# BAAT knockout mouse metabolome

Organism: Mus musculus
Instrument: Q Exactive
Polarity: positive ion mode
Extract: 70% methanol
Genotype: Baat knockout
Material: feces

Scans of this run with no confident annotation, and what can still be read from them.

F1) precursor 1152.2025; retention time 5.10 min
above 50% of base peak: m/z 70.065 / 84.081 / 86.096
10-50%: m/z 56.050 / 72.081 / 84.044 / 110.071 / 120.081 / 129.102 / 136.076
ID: Fragments with one fitting formula: 136.076 C8H10NO+, 129.102 C6H13N2O+, 120.081 C8H10N+, 110.071 C5H8N3+, 86.096 C5H12N+, 84.081 C5H10N+, 84.044 C4H6NO+, 72.081 C4H10N+, 70.065 C4H8N+, 56.050 C3H6N+. Often a marker: 136.076 (tyrosine immonium), 120.081 (phenylalanine immonium), 110.071 (histidine immonium); isomers are possible.

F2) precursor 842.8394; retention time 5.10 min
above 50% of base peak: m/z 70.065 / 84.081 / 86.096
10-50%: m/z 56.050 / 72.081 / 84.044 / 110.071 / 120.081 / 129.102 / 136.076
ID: Fragments with one fitting formula: 136.076 C8H10NO+, 129.102 C6H13N2O+, 120.081 C8H10N+, 110.071 C5H8N3+, 86.096 C5H12N+, 84.081 C5H10N+, 84.044 C4H6NO+, 72.081 C4H10N+, 70.065 C4H8N+, 56.050 C3H6N+. Often a marker: 136.076 (tyrosine immonium), 120.081 (phenylalanine immonium), 110.071 (histidine immonium); isomers are possible.

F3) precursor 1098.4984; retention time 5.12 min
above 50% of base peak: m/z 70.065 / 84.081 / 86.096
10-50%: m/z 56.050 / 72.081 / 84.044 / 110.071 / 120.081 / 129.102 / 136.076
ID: Fragments with one fitting formula: 136.076 C8H10NO+, 129.102 C6H13N2O+, 120.081 C8H10N+, 110.071 C5H8N3+, 86.096 C5H12N+, 84.081 C5H10N+, 84.044 C4H6NO+, 72.081 C4H10N+, 70.065 C4H8N+, 56.050 C3H6N+. Often a marker: 120.081 (phenylalanine immonium), 110.071 (histidine immonium), 86.096 (leucine or isoleucine immonium); isomers are possible.

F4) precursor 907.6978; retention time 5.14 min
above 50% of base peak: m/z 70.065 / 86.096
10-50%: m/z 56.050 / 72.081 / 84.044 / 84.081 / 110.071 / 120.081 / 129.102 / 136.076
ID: Fragments with one fitting formula: 136.076 C8H10NO+, 129.102 C6H13N2O+, 120.081 C8H10N+, 110.071 C5H8N3+, 86.096 C5H12N+, 84.081 C5H10N+, 84.044 C4H6NO+, 72.081 C4H10N+, 70.065 C4H8N+, 56.050 C3H6N+. Often a marker: 136.076 (tyrosine immonium), 120.081 (phenylalanine immonium), 110.071 (histidine immonium); isomers are possible.

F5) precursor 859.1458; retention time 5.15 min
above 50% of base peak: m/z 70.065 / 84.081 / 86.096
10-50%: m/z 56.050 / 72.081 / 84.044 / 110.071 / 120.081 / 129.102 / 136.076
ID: Fragments with one fitting formula: 136.076 C8H10NO+, 129.102 C6H13N2O+, 120.081 C8H10N+, 110.071 C5H8N3+, 86.096 C5H12N+, 84.081 C5H10N+, 84.044 C4H6NO+, 72.081 C4H10N+, 70.065 C4H8N+, 56.050 C3H6N+. Often a marker: 136.076 (tyrosine immonium), 120.081 (phenylalanine immonium), 110.071 (histidine immonium); isomers are possible.

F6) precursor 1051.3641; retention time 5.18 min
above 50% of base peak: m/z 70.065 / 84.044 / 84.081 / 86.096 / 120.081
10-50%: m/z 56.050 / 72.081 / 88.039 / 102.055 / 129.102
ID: Fragments with one fitting formula: 129.102 C6H13N2O+, 120.081 C8H10N+, 102.055 C4H8NO2+, 88.039 C3H6NO2+, 86.096 C5H12N+, 84.081 C5H10N+, 84.044 C4H6NO+, 72.081 C4H10N+, 70.065 C4H8N+, 56.050 C3H6N+. Often a marker: 120.081 (phenylalanine immonium), 86.096 (leucine or isoleucine immonium), 84.081 (lysine or pipecolate immonium); isomers are possible.

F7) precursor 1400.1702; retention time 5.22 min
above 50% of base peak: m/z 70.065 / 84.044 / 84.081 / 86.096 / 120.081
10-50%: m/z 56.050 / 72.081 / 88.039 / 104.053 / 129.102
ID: Fragments with one fitting formula: 129.102 C6H13N2O+, 120.081 C8H10N+, 88.039 C3H6NO2+, 86.096 C5H12N+, 84.081 C5H10N+, 84.044 C4H6NO+, 72.081 C4H10N+, 70.065 C4H8N+, 56.050 C3H6N+. Often a marker: 120.081 (phenylalanine immonium), 86.096 (leucine or isoleucine immonium), 84.081 (lysine or pipecolate immonium); isomers are possible.

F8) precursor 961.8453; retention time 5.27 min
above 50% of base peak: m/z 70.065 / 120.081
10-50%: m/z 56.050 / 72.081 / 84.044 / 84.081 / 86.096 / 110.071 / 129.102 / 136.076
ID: Fragments with one fitting formula: 136.076 C8H10NO+, 129.102 C6H13N2O+, 120.081 C8H10N+, 110.071 C5H8N3+, 86.096 C5H12N+, 84.081 C5H10N+, 84.044 C4H6NO+, 72.081 C4H10N+, 70.065 C4H8N+, 56.050 C3H6N+. Often a marker: 136.076 (tyrosine immonium), 120.081 (phenylalanine immonium), 110.071 (histidine immonium); isomers are possible.

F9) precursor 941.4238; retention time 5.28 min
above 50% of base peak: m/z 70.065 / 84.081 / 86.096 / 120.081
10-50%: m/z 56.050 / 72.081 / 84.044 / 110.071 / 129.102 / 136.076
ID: Fragments with one fitting formula: 136.076 C8H10NO+, 129.102 C6H13N2O+, 120.081 C8H10N+, 110.071 C5H8N3+, 86.096 C5H12N+, 84.081 C5H10N+, 84.044 C4H6NO+, 72.081 C4H10N+, 70.065 C4H8N+, 56.050 C3H6N+. Often a marker: 136.076 (tyrosine immonium), 120.081 (phenylalanine immonium), 110.071 (histidine immonium); isomers are possible.

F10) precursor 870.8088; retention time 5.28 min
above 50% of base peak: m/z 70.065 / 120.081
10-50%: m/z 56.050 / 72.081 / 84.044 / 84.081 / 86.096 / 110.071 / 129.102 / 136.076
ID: Fragments with one fitting formula: 136.076 C8H10NO+, 129.102 C6H13N2O+, 120.081 C8H10N+, 110.071 C5H8N3+, 86.096 C5H12N+, 84.081 C5H10N+, 84.044 C4H6NO+, 72.081 C4H10N+, 70.065 C4H8N+, 56.050 C3H6N+. Often a marker: 136.076 (tyrosine immonium), 120.081 (phenylalanine immonium), 110.071 (histidine immonium); isomers are possible.

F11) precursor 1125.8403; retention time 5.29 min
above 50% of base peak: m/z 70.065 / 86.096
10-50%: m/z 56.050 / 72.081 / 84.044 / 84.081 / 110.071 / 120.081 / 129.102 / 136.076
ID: Fragments with one fitting formula: 136.076 C8H10NO+, 129.102 C6H13N2O+, 120.081 C8H10N+, 110.071 C5H8N3+, 86.096 C5H12N+, 84.081 C5H10N+, 84.044 C4H6NO+, 72.081 C4H10N+, 70.065 C4H8N+, 56.050 C3H6N+. Often a marker: 120.081 (phenylalanine immonium), 110.071 (histidine immonium), 86.096 (leucine or isoleucine immonium); isomers are possible.

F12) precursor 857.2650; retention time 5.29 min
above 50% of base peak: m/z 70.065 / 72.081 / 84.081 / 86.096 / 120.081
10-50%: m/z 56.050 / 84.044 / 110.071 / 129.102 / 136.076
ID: Fragments with one fitting formula: 136.076 C8H10NO+, 129.102 C6H13N2O+, 120.081 C8H10N+, 110.071 C5H8N3+, 86.096 C5H12N+, 84.081 C5H10N+, 84.044 C4H6NO+, 72.081 C4H10N+, 70.065 C4H8N+, 56.050 C3H6N+. Often a marker: 136.076 (tyrosine immonium), 120.081 (phenylalanine immonium), 110.071 (histidine immonium); isomers are possible.

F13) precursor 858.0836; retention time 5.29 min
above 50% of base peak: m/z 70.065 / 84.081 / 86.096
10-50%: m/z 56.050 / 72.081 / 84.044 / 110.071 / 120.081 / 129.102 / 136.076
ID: Fragments with one fitting formula: 136.076 C8H10NO+, 129.102 C6H13N2O+, 120.081 C8H10N+, 110.071 C5H8N3+, 86.096 C5H12N+, 84.081 C5H10N+, 84.044 C4H6NO+, 72.081 C4H10N+, 70.065 C4H8N+, 56.050 C3H6N+. Often a marker: 136.076 (tyrosine immonium), 120.081 (phenylalanine immonium), 110.071 (histidine immonium); isomers are possible.

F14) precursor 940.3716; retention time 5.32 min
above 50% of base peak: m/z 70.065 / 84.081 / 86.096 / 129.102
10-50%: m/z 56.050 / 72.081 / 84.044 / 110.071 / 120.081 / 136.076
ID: Fragments with one fitting formula: 136.076 C8H10NO+, 129.102 C6H13N2O+, 120.081 C8H10N+, 110.071 C5H8N3+, 86.096 C5H12N+, 84.081 C5H10N+, 84.044 C4H6NO+, 72.081 C4H10N+, 70.065 C4H8N+, 56.050 C3H6N+. Often a marker: 136.076 (tyrosine immonium), 120.081 (phenylalanine immonium), 110.071 (histidine immonium); isomers are possible.

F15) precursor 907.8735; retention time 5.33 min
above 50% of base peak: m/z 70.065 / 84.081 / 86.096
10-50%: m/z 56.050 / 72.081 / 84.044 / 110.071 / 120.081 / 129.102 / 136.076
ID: Fragments with one fitting formula: 136.076 C8H10NO+, 129.102 C6H13N2O+, 120.081 C8H10N+, 110.071 C5H8N3+, 86.096 C5H12N+, 84.081 C5H10N+, 84.044 C4H6NO+, 72.081 C4H10N+, 70.065 C4H8N+, 56.050 C3H6N+. Often a marker: 136.076 (tyrosine immonium), 120.081 (phenylalanine immonium), 110.071 (histidine immonium); isomers are possible.

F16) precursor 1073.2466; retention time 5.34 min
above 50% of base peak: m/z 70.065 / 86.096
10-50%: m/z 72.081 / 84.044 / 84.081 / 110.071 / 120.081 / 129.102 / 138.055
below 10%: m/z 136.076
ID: Fragments with one fitting formula: 138.055 C7H8NO2+, 136.076 C8H10NO+, 129.102 C6H13N2O+, 120.081 C8H10N+, 110.071 C5H8N3+, 86.096 C5H12N+, 84.081 C5H10N+, 84.044 C4H6NO+, 72.081 C4H10N+, 70.065 C4H8N+. Often a marker: 120.081 (phenylalanine immonium), 110.071 (histidine immonium), 86.096 (leucine or isoleucine immonium); isomers are possible.

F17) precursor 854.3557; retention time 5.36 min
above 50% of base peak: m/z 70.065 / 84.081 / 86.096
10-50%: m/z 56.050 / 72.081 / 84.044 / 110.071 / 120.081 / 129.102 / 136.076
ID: Fragments with one fitting formula: 136.076 C8H10NO+, 129.102 C6H13N2O+, 120.081 C8H10N+, 110.071 C5H8N3+, 86.096 C5H12N+, 84.081 C5H10N+, 84.044 C4H6NO+, 72.081 C4H10N+, 70.065 C4H8N+, 56.050 C3H6N+. Often a marker: 136.076 (tyrosine immonium), 120.081 (phenylalanine immonium), 110.071 (histidine immonium); isomers are possible.

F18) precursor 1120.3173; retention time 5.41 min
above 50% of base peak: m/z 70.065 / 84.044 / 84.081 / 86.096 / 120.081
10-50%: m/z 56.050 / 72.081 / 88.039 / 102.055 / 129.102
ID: Fragments with one fitting formula: 129.102 C6H13N2O+, 120.081 C8H10N+, 102.055 C4H8NO2+, 88.039 C3H6NO2+, 86.096 C5H12N+, 84.081 C5H10N+, 84.044 C4H6NO+, 72.081 C4H10N+, 70.065 C4H8N+, 56.050 C3H6N+. Often a marker: 120.081 (phenylalanine immonium), 86.096 (leucine or isoleucine immonium), 84.081 (lysine or pipecolate immonium); isomers are possible.

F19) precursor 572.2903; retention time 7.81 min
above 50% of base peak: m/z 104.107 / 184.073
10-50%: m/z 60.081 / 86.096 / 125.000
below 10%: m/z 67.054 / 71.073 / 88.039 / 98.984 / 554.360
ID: Fragments with one fitting formula: 104.107 C5H14NO+, 88.039 C3H6NO2+, 86.096 C5H12N+, 60.081 C3H10N+. Often a marker: 104.107 (choline); isomers are possible.

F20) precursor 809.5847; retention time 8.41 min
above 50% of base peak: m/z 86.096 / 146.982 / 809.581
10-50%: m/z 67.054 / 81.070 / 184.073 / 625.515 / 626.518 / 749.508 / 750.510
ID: A weak lead: PC 36:2, C44H84NO8P, [M+Na]+. What was isolated is the M+1 isotope of that ion.

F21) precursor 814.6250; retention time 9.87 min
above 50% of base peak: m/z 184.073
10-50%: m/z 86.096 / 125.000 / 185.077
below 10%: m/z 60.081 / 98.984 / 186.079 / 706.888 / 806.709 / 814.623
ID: Fragments with one fitting formula: 86.096 C5H12N+, 60.081 C3H10N+.

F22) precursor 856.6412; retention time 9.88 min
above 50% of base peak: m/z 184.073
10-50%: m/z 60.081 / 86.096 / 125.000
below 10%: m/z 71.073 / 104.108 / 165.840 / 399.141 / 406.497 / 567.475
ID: Fragments with one fitting formula: 86.096 C5H12N+, 60.081 C3H10N+.
